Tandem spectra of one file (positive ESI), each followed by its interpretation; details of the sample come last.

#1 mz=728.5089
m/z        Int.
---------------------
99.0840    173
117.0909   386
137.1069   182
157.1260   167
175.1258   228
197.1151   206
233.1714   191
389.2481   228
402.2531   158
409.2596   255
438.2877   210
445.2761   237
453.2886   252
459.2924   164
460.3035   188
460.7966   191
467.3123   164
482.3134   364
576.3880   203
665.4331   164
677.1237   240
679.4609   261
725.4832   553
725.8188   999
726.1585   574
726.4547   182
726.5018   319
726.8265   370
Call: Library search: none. No confident formula. Small ions: 137.1069 C8H13N2+, 117.0909 C6H13O2+. Observed at 583 s.

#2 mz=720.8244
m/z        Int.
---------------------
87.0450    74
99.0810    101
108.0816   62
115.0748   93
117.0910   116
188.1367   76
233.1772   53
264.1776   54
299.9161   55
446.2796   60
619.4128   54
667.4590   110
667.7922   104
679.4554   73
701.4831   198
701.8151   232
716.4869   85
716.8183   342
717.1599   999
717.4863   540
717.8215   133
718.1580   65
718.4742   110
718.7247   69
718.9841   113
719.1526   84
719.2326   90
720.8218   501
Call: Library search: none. No confident formula. Small ions: 117.0910 C6H13O2+, 115.0748 C6H11O2+. Observed at 584 s.

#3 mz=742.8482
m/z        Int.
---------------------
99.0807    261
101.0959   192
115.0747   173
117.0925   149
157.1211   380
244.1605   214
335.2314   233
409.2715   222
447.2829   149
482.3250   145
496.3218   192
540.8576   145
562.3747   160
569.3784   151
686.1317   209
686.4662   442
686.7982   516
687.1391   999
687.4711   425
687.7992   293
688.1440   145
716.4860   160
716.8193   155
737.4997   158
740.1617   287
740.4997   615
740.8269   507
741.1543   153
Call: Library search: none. No confident formula. Small ions: 101.0959 C6H13O+, 99.0807 C6H11O+. Observed at 583 s.
